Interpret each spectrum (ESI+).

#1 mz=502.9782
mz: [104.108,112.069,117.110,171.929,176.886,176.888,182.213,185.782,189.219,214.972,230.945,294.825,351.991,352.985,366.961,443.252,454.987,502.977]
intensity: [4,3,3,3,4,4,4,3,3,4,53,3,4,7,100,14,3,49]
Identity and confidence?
Likely inorganic or metal-containing ion.

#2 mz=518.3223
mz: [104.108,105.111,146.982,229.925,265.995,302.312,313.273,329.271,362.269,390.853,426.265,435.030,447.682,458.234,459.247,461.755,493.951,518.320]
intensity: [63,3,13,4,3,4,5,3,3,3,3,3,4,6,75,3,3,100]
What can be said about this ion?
A weak lead: LPC 16:0, C24H50NO7P, [M+Na]+.
Fragment ions: 518.320 = precursor; 362.269 = C22H36NO3+; 146.982 = C2H5NaO4P+; 104.108 = C5H14NO+

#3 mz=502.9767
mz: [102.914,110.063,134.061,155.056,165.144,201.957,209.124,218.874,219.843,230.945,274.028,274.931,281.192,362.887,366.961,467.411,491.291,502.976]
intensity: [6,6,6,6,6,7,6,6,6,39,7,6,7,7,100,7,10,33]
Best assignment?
Likely inorganic or metal-containing ion.

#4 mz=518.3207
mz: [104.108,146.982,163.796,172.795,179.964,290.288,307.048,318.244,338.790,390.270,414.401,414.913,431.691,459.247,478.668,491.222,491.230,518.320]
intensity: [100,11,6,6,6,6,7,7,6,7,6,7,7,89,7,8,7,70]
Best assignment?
A weak lead: LPC 16:0, C24H50NO7P, [M+Na]+.
Fragment ions: 518.320 = precursor; 459.247 = C21H41NaO7P+ (C3H9N lost); 146.982 = C2H5NaO4P+; 104.108 = C5H14NO+

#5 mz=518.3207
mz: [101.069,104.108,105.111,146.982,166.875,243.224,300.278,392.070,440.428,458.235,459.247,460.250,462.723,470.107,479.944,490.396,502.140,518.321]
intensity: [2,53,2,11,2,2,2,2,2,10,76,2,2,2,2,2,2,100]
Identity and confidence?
Tentative composition C24H50NNaO7P+. This spectrum alone may not be enough to confirm it.
Fragment ions: 518.321 = precursor; 459.247 = C21H41NaO7P+ (C3H9N lost); 146.982 = C2H5NaO4P+; 104.108 = C5H14NO+

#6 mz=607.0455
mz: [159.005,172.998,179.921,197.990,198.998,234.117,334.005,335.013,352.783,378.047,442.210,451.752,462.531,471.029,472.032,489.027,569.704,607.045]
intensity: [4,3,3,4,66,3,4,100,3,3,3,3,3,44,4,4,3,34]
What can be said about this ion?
Candidate ion formulas, none certain: C23H21NaO16P+ (score 0.36, explains 71%). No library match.

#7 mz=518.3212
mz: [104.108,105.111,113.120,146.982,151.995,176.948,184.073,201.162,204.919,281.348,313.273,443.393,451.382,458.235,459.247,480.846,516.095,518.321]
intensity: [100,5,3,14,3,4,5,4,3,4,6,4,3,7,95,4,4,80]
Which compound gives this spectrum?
Likely the lipid LPC 16:0 (C24H50NO7P, [M+Na]+).
Fragment ions: 518.321 = precursor; 459.247 = C21H41NaO7P+ (C3H9N lost); 313.273 = C19H37O3+; 146.982 = C2H5NaO4P+; 104.108 = C5H14NO+

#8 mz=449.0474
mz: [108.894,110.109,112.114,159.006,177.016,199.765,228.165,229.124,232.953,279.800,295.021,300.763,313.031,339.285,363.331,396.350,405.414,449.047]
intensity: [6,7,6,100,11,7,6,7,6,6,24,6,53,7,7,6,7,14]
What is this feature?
Candidate ion formulas, none certain: C16H18O13P+ (score 0.20, explains 43%). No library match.

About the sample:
Species: Bathymodiolus puteoserpentis
Sample: method: AP-MALDI imaging, DHB matrix, positive mode
Data set: MetaboLights MTBLS805 - GNPS Spatial metabolomics of in situ, host-microbe interactions (On-tissue MALDI imaging MS/MS assay)
Accession: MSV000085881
